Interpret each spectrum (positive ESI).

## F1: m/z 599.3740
192.065(100) (C10H10NO3+), 146.060(49) (C9H8NO+), 174.055(37) (C10H8NO2+)
355.263(31) (C24H35O2+), 158.081(17) (C7H12NO3+), 140.068(14)
193.069(9), 81.070(6) (C6H9+), 356.266(6)
147.064(5), 95.085(4) (C7H11+)
Interpretation: Best ion formula, uncertain: C34H51N2O7+. RT 301 s.
Structure candidates for C34H47NO7 [M+NH4]+, most likely first: CC(CCC(=O)O)C1CCC2C3C(O)CC4CC(OC(=O)CC5C(=O)Nc6ccccc65)CCC4(C)C3CC(O)C12C (in silico): 17%; not listed: 83%

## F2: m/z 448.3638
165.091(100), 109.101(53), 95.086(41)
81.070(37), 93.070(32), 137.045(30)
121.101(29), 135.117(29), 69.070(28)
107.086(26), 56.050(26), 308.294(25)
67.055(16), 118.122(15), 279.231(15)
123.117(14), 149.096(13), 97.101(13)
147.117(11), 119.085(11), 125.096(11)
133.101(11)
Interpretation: Ranked ion formulas (unconfirmed): C24H50NO6+ 0.37. Small ions: 147.117 C11H15+, 135.117 C10H15+, 133.101 C10H13+, 123.117 C9H15+, 119.085 C9H11+, 118.122 C6H16NO+, 109.101 C8H13+, 107.086 C8H11+, 97.101 C7H13+, 95.086 C7H11+, 93.070 C7H9+, 81.070 C6H9+, 69.070 C5H9+, 67.055 C5H7+, 56.050 C3H6N+. RT 301 s.

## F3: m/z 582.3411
146.060(100) (C9H8NO+), 192.065(89) (C10H10NO3+), 174.055(53) (C10H8NO2+)
355.263(32) (C24H35O2+), 193.069(11), 356.266(8)
81.070(6) (C6H9+), 95.085(6) (C7H11+), 144.065(3)
175.059(3)
Interpretation: C34H48NO7+; most likely C34H47NO7 as [M+H]+. No structure assigned. Likely class: Steroids and steroid derivatives. This scan alone may not settle the call. RT 301 s.
Structure candidates for C34H47NO7 [M+H]+, most likely first: CC(CCC(=O)O)C1CCC2C3C(O)CC4CC(OC(=O)CC5C(=O)Nc6ccccc65)CCC4(C)C3CC(O)C12C (in silico): 13%; not listed: 87%

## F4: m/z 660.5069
277.216(100) (C18H29O2+), 173.117(61) (C9H17O3+), 295.226(56) (C18H31O3+)
195.138(48) (C12H19O2+), 81.070(41) (C6H9+), 109.101(40) (C8H13+)
95.085(37) (C7H11+), 155.107(33) (C9H15O2+), 93.070(32) (C7H9+)
213.149(30) (C12H21O3+), 189.112(29) (C9H17O4+), 151.111(27) (C10H15O+)
71.086(26) (C5H11+), 97.101(24) (C7H13+), 149.133(24) (C11H17+)
67.055(23) (C5H7+), 278.219(23), 99.080(21) (C6H11O+)
107.085(21) (C8H11+), 83.086(21) (C6H11+), 133.101(20) (C10H13+)
121.101(18)
Interpretation: Best ion formula, uncertain: C36H70NO9+. This ion alone may not settle the call. RT 302 s.

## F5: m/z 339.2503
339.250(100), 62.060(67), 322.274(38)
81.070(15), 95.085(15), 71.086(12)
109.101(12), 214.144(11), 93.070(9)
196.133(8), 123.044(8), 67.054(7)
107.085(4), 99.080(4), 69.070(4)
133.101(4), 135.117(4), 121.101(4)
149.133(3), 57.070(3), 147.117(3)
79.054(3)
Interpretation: Composition C18H36NaO4+; not identified further. RT 302 s.

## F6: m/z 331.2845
97.101(100) (C7H13+), 83.086(89) (C6H11+), 69.070(88) (C5H9+)
95.085(80) (C7H11+), 81.070(74) (C6H9+), 263.237(61) (C18H31O+ (loss of CH8O3))
109.101(57) (C8H13+), 121.101(48), 245.226(46) (C18H29+ (loss of CH10O4))
135.117(42) (C10H15+ (loss of C9H24O4)), 149.132(42) (C11H17+ (loss of C8H22O4)), 111.117(39) (C8H15+)
91.054(39) (C7H7+), 149.060(39), 67.055(35) (C5H7+)
123.117(35) (C9H15+), 55.055(33) (C4H7+), 147.117(28) (C11H15+ (loss of C8H24O4))
161.132(27) (C12H17+ (loss of C7H22O4)), 107.085(26) (C8H11+), 93.070(26) (C7H9+)
163.148(26) (C12H19+ (loss of C7H20O4))
Interpretation: Tentatively methyl 10,18-dihydroxyoctadecanoate, COC(=O)CCCCCCCCC(O)CCCCCCCCO or a related isomer (C19H38O4, [M+H]+). Likely class: Fatty Acyls. RT 302 s.
Structure candidates for C19H38O4 [M+H]+, most likely first: methyl 9,18-dihydroxyoctadecanoate, COC(=O)CCCCCCCC(O)CCCCCCCCCO: 18%; methyl 10,18-dihydroxyoctadecanoate, COC(=O)CCCCCCCCC(O)CCCCCCCCO: 16%; methyl 9,10-dihydroxyoctadecanoate, CCCCCCCCC(O)C(O)CCCCCCCC(=O)OC: 4%; not listed: 62%

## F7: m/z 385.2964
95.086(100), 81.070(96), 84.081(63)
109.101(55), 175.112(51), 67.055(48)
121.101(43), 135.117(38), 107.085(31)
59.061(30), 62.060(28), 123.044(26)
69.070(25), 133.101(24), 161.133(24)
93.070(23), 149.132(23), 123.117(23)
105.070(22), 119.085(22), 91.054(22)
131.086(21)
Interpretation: Small ions: 161.133 C12H17+, 149.132 C11H17+, 135.117 C10H15+, 133.101 C10H13+, 131.086 C10H11+, 123.117 C9H15+, 119.085 C9H11+, 109.101 C8H13+, 107.085 C8H11+, 105.070 C8H9+, 95.086 C7H11+, 93.070 C7H9+, 91.054 C7H7+, 84.081 C5H10N+, 81.070 C6H9+, 69.070 C5H9+, 67.055 C5H7+, 62.060 C2H8NO+, 59.061 C2H7N2+. Possible markers: 91.054 (benzyl or tropylium), 84.081 (lysine or pipecolate immonium). RT 303 s.

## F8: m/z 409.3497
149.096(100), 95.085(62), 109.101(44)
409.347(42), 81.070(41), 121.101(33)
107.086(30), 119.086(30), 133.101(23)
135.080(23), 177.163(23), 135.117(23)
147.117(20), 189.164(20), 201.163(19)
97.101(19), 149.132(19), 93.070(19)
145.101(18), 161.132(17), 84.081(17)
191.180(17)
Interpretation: Small ions: 161.132 C12H17+, 149.132 C11H17+, 147.117 C11H15+, 145.101 C11H13+, 135.117 C10H15+, 133.101 C10H13+, 119.086 C9H11+, 109.101 C8H13+, 107.086 C8H11+, 97.101 C7H13+, 95.085 C7H11+, 93.070 C7H9+, 84.081 C5H10N+, 81.070 C6H9+. Possible markers: 84.081 (lysine or pipecolate immonium). RT 304 s.

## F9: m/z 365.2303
365.230(100) (precursor), 95.085(24) (C7H11+), 81.070(22) (C6H9+)
109.101(14) (C8H13+), 67.055(10) (C5H7+), 121.101(7)
123.117(7) (C9H15+), 83.086(6) (C6H11+), 135.116(6) (C10H15+)
161.132(6) (C12H17+), 261.221(5) (C18H29O+ (loss of CH5NaO4)), 147.117(5) (C11H15+)
93.070(4) (C7H9+), 123.044(4) (C7H7O2+), 279.230(4) (C16H32NaO2+ (loss of C3H2O3))
243.211(4) (C18H27+ (loss of CH7NaO5)), 107.085(4) (C8H11+), 69.070(4) (C5H9+)
209.114(3) (C10H18NaO3+ (loss of C9H16O2)), 97.101(3) (C7H13+), 71.049(3) (C4H7O+)
119.085(3) (C9H11+)
Interpretation: Best ion formula, uncertain: C19H34NaO5+. This ion alone may not settle the call. RT 305 s.

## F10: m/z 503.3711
503.370(100) (precursor), 149.096(4) (C10H13O+), 109.101(4) (C8H13+)
107.085(3) (C8H11+), 95.085(3) (C7H11+), 485.359(3) (C31H49O4+ (loss of H2O))
81.070(3) (C6H9+), 121.101(2), 93.070(2) (C7H9+)
147.117(1) (C11H15+), 83.085(1) (C6H11+), 189.127(1) (C13H17O+)
69.070(1) (C5H9+), 133.101(1) (C10H13+), 191.106(1) (C12H15O2+)
277.215(1) (C18H29O2+), 151.075(1) (C9H11O2+), 67.054(1) (C5H7+)
125.096(1) (C8H13O+), 71.086(1) (C5H11+), 131.085(1) (C10H11+)
155.107(1) (C9H15O2+)
Interpretation: Composition C31H51O5+; not identified further. This scan alone may not settle the call. RT 305 s.

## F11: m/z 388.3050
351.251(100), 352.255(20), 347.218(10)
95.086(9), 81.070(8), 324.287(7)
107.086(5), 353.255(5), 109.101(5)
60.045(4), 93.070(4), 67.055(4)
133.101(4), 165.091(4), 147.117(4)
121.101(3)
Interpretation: Ranked ion formulas (unconfirmed): C21H42NO5+ 0.09. Small ions: 95.086 C7H11+, 81.070 C6H9+. RT 306 s.

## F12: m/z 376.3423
81.070(100) (C6H9+), 95.085(98) (C7H11+), 109.101(67) (C8H13+)
67.054(64) (C5H7+), 107.085(56) (C8H11+), 97.101(52) (C7H13+)
177.091(35), 249.185(33), 55.055(29) (C4H7+)
90.976(29), 323.255(27), 71.049(26) (C4H7O+)
135.116(25) (C10H15+), 133.101(25) (C10H13+), 116.070(24)
149.132(24) (C11H17+), 121.101(23), 97.065(20) (C6H9O+)
83.085(20) (C6H11+), 57.070(19) (C4H9+), 93.070(19) (C7H9+)
161.132(18) (C12H17+)
Interpretation: Best ion formula, uncertain: C21H46NO4+. This scan alone may not settle the call. RT 306 s.

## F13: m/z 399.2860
145.061(100) (C5H9N2O3+), 296.294(41) (C19H38NO+ (loss of C2HNO4)), 116.034(23) (C4H6NO3+)
71.086(19) (C5H11+), 129.054(18) (C6H9O3+), 95.086(18) (C7H11+)
81.070(16) (C6H9+), 111.044(15) (C6H7O2+), 57.070(13) (C4H9+)
109.101(13) (C8H13+), 135.117(12) (C10H15+), 121.101(11)
380.316(11), 101.060(11) (C5H9O2+), 297.297(10)
107.085(9) (C8H11+), 161.132(9) (C12H17+), 151.075(9) (C9H11O2+)
149.132(8) (C11H17+), 69.070(8) (C5H9+), 83.086(8) (C6H11+)
85.101(8) (C6H13+)
Interpretation: Best ion formula, uncertain: C21H39N2O5+. This ion alone may not settle the call. RT 306 s.

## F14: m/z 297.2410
95.085(100) (C7H11+), 81.070(94) (C6H9+), 109.101(61) (C8H13+ (loss of C10H20O3))
69.070(46) (C5H9+), 83.086(45) (C6H11+), 67.055(45) (C5H7+)
121.101(44), 279.231(40) (C18H31O2+ (loss of H2O)), 57.070(37) (C4H9+)
135.117(35) (C10H15+ (loss of C8H18O3)), 93.070(32) (C7H9+), 97.101(32) (C7H13+)
71.086(32) (C5H11+), 219.211(31) (C16H27+ (loss of C2H6O3)), 123.117(30) (C9H15+ (loss of C9H18O3))
149.132(30) (C11H17+ (loss of C7H16O3)), 107.085(23) (C8H11+ (loss of C10H22O3)), 85.101(22) (C6H13+)
55.055(21) (C4H7+), 237.221(20) (C16H29O+ (loss of C2H4O2)), 163.148(19) (C12H19+ (loss of C6H14O3))
133.101(16) (C10H13+ (loss of C8H20O3))
Interpretation: Tentatively the lipid FA 18:1;O2 (C18H34O4, [M+H-H2O]+). RT 307 s.

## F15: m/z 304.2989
304.299(100) (precursor), 91.054(55) (C7H7+), 212.237(28) (C14H30N+ (loss of C7H8))
58.066(17) (C3H8N+), 92.057(4), 213.240(4)
Interpretation: Likely Benzododecinium, CCCCCCCCCCCC[N+](C)(C)Cc1ccccc1 or a close isomer (C21H38N, [M]+). Likely class: Benzene and substituted derivatives. RT 307 s.
Structure candidates for C21H38N [M]+, most likely first: Benzododecinium, CCCCCCCCCCCC[N+](C)(C)Cc1ccccc1: 83%; not listed: 17%

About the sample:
Sample origin: Mus musculus
Acquired on: Q Exactive
Strain: C57BL/6N
Material: feces
Method: C18 UHPLC, Q Exactive, positive mode
Data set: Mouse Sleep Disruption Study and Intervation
